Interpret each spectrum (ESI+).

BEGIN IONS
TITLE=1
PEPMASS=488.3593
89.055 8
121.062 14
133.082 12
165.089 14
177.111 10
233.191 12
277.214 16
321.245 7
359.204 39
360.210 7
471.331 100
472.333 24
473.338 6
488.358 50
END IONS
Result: [M+NH4]+ of C26H46O7, probably CC(C)(C)CC(C)(C)c1ccc(OCCOCCOCCOCCOCCOCCO)cc1. Likely class: Benzene and substituted derivatives. A better scan would help confirm this. Observed at 690 s.
Possible structures for C26H46O7 [M+NH4]+ (probability): 0.73 CC(C)(C)CC(C)(C)c1ccc(OCCOCCOCCOCCOCCOCCO)cc1; 0.27 something else

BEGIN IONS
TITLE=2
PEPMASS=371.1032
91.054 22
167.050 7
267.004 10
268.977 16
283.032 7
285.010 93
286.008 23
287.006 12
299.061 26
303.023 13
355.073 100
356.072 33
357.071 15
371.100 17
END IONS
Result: Likely siloxane background ion. Observed at 692 s.

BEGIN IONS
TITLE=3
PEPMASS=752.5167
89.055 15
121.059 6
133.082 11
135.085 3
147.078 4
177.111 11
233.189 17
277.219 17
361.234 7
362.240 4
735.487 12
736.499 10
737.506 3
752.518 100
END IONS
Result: Fragments: 735.487 C38H71O13+, 233.189 C16H25O+. Ion formula probably C38H74NO13+. Observed at 693 s.

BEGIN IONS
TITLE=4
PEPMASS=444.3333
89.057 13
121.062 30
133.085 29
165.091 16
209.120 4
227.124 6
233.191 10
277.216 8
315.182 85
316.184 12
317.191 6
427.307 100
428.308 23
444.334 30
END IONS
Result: Fragments: 427.307 C24H43O6+, 315.182 C16H27O6+. [M+NH4]+ of C24H42O6, probably CC(C)(C)CC(C)(C)c1ccc(OCCOCCOCCOCCOCCO)cc1. Likely class: Benzene and substituted derivatives. Observed at 693 s.
Possible structures for C24H42O6 [M+NH4]+ (probability): 0.74 CC(C)(C)CC(C)(C)c1ccc(OCCOCCOCCOCCOCCO)cc1; 0.05 CCCCCC(C)(C)c1ccc(OCCOCCOCCOCCOCCO)cc1; 0.21 something else

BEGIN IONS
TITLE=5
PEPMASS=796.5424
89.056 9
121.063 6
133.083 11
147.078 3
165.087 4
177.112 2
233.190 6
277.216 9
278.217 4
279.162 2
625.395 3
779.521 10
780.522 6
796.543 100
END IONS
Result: The ion is C40H78NO14+. A better scan would help confirm this. Observed at 693 s.

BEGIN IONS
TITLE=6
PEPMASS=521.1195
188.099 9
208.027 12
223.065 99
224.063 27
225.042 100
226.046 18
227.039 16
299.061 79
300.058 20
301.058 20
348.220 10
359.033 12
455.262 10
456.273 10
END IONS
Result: Likely siloxane background ion. Observed at 695 s.

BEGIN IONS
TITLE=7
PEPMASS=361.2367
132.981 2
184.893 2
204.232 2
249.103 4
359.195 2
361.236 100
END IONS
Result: Ion formula probably C22H33O4+. A better scan would help confirm this. Observed at 697 s.

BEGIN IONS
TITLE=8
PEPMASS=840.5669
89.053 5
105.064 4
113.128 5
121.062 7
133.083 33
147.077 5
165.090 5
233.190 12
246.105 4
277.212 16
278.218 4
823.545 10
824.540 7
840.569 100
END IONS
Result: The ion is C42H82NO15+. A better scan would help confirm this. Observed at 699 s.

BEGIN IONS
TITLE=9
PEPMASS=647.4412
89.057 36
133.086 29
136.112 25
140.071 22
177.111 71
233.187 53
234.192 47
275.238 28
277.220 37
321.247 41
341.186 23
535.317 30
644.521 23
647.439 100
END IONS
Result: Ion formula probably C34H63O11+. A better scan would help confirm this. Some main peaks are unassigned, so the spectrum may be mixed. Observed at 703 s.

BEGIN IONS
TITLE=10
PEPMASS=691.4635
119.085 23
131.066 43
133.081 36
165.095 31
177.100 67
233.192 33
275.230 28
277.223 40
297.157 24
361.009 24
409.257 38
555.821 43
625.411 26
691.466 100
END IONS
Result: Ion formula probably C36H67O12+. A better scan would help confirm this. Some main peaks are unassigned, so the spectrum may be mixed. Observed at 703 s.

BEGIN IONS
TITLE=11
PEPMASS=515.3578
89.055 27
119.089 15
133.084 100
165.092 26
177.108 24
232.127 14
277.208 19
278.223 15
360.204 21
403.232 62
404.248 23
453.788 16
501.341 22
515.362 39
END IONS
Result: Ion formula probably C28H51O8+. A better scan would help confirm this. Observed at 705 s.

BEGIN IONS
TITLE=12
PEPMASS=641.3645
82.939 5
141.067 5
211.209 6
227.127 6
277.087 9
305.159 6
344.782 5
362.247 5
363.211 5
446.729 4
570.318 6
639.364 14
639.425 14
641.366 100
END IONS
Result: The ion is C32H58KO10+. Another ion of the same compound would help confirm this. Observed at 705 s.

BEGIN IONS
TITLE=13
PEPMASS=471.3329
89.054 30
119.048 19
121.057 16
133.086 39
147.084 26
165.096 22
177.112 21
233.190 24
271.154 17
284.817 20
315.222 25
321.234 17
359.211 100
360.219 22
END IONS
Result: Ion formula probably C26H47O7+. Another ion of the same compound would help confirm this. Some main peaks are unassigned, so the spectrum may be mixed. Observed at 706 s.

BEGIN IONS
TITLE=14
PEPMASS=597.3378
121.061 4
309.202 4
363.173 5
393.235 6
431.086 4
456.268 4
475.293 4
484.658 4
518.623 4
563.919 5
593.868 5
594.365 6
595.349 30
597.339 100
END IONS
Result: The ion is C30H54KO9+. Another ion of the same compound would help confirm this. Observed at 709 s.

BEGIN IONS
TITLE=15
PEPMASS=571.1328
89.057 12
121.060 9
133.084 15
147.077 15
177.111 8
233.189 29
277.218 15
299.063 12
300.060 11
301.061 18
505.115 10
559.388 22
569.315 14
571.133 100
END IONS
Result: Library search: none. No confident formula. Observed at 712 s.

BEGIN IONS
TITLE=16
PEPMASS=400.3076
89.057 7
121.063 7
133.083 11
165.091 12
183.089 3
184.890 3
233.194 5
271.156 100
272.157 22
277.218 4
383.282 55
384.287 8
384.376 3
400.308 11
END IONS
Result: Tentatively Triton X-45(n=4), CC(C)(C)CC(C)(C)c1ccc(OCCOCCOCCOCCO)cc1 (C22H38O5, [M+NH4]+). Likely class: Benzene and substituted derivatives. A better scan would help confirm this. Observed at 713 s.
Possible structures for C22H38O5 [M+NH4]+ (probability): 0.52 Triton X-45(n=4), CC(C)(C)CC(C)(C)c1ccc(OCCOCCOCCOCCO)cc1; 0.48 something else

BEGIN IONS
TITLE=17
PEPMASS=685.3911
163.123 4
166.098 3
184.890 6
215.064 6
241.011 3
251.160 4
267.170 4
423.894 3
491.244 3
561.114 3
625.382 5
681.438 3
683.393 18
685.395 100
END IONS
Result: Ion formula probably C37H58NaO10+. A better scan would help confirm this. Observed at 717 s.

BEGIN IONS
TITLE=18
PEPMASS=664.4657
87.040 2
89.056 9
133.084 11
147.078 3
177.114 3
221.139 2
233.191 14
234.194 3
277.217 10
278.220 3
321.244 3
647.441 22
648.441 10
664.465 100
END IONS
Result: Fragment formulas: 233.191 C16H25O+, 133.084 C6H13O3+. The ion is C34H66NO11+. Likely class: Benzene and substituted derivatives. Observed at 720 s.

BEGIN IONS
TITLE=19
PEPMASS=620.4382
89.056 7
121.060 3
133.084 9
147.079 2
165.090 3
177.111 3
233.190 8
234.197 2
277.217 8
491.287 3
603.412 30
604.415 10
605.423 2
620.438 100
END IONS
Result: Tentatively Igepal CA, CC(C)(C)CC(C)(C)c1ccc(OCCOCCOCCOCCOCCOCCOCCOCCOCCO)cc1 (C32H58O10, [M+NH4]+). Likely class: Benzene and substituted derivatives. Observed at 722 s.
Possible structures for C32H58O10 [M+NH4]+ (probability): 0.60 Igepal CA, CC(C)(C)CC(C)(C)c1ccc(OCCOCCOCCOCCOCCOCCOCCOCCOCCO)cc1; 0.13 CCCCCCCCc1ccc(OCCOCCOCCOCCOCCOCCOCCOCCOCCO)cc1; 0.27 something else

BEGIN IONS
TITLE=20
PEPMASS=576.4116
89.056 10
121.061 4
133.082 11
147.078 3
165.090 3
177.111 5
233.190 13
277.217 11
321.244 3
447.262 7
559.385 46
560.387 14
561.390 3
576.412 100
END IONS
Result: [M+NH4]+ of C30H54O9, probably Anapoe-X-114, CC(C)(C)CC(C)(C)c1ccc(OCCOCCOCCOCCOCCOCCOCCOCCO)cc1. Likely class: Benzene and substituted derivatives. Observed at 723 s.
Possible structures for C30H54O9 [M+NH4]+ (probability): 0.75 Anapoe-X-114, CC(C)(C)CC(C)(C)c1ccc(OCCOCCOCCOCCOCCOCCOCCOCCO)cc1; 0.04 CCCCCCCCc1ccc(OCCOCCOCCOCCOCCOCCOCCOCCO)cc1; 0.21 something else

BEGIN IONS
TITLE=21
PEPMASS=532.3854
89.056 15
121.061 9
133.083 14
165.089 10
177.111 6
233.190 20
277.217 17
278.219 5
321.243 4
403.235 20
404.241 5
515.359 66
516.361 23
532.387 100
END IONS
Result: Main product ions: 515.359 C28H51O8+, 403.235 C20H35O8+, 277.217 C18H29O2+, 233.190 C16H25O+, 165.089 C10H13O2+. [M+NH4]+ of C28H50O8, probably CC(C)(C)CC(C)(C)c1ccc(OCCOCCOCCOCCOCCOCCOCCO)cc1. Likely class: Benzene and substituted derivatives. Observed at 723 s.
Possible structures for C28H50O8 [M+NH4]+ (probability): 0.76 CC(C)(C)CC(C)(C)c1ccc(OCCOCCOCCOCCOCCOCCOCCO)cc1; 0.04 CCCCCC(C)(C)c1ccc(OCCOCCOCCOCCOCCOCCOCCO)cc1; 0.20 something else

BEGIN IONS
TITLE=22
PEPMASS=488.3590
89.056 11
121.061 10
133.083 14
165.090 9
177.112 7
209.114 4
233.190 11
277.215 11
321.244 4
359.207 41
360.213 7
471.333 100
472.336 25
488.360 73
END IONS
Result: Fragment formulas: 471.333 C26H47O7+, 359.207 C18H31O7+, 233.190 C16H25O+, 165.090 C10H13O2+. [M+NH4]+ of C26H46O7, probably CC(C)(C)CC(C)(C)c1ccc(OCCOCCOCCOCCOCCOCCO)cc1. Likely class: Benzene and substituted derivatives. Observed at 723 s.
Possible structures for C26H46O7 [M+NH4]+ (probability): 0.76 CC(C)(C)CC(C)(C)c1ccc(OCCOCCOCCOCCOCCOCCO)cc1; 0.24 something else

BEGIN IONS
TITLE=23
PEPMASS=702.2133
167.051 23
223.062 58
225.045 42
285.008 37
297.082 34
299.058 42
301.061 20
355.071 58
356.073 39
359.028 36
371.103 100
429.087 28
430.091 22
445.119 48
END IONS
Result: Likely siloxane background ion. Observed at 724 s.

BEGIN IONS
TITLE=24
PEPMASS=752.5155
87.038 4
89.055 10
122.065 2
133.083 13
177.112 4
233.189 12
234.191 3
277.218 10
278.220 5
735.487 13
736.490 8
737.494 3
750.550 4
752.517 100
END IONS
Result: The ion is C38H74NO13+. A better scan would help confirm this. Observed at 725 s.

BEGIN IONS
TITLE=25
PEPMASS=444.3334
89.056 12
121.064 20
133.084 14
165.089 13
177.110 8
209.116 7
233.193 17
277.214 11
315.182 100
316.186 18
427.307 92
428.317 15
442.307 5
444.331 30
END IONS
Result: The ion is C24H46NO6+. A better scan would help confirm this. Observed at 726 s.

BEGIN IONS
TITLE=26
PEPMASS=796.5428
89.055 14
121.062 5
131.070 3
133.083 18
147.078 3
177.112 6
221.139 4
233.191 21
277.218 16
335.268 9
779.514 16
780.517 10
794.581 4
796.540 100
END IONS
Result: Fragment formulas: 779.514 C40H75O14+, 277.218 C18H29O2+, 233.191 C16H25O+, 221.139 C10H21O5+, 177.112 C8H17O4+, 131.070 C6H11O3+. Ion formula probably C40H78NO14+. Observed at 727 s.

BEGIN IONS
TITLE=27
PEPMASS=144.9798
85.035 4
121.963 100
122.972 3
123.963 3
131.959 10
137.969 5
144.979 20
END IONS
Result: Likely inorganic or metal-containing ion. A better scan would help confirm this. Observed at 732 s.

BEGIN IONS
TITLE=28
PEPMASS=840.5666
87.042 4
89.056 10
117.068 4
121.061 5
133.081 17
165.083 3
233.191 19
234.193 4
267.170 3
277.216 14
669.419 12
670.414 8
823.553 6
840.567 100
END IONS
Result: The ion is C42H82NO15+. A better scan would help confirm this. Observed at 735 s.

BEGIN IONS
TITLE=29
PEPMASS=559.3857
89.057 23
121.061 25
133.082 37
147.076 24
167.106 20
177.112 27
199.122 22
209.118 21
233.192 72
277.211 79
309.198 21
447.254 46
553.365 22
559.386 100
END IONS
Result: Ion formula probably C30H55O9+. A better scan would help confirm this. Some main peaks are unassigned, so the spectrum may be mixed. Observed at 735 s.

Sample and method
Organism: Citrus sinensis
Instrument: maXis 4G
Material: leaf
Extract: ethanol (100%)
Data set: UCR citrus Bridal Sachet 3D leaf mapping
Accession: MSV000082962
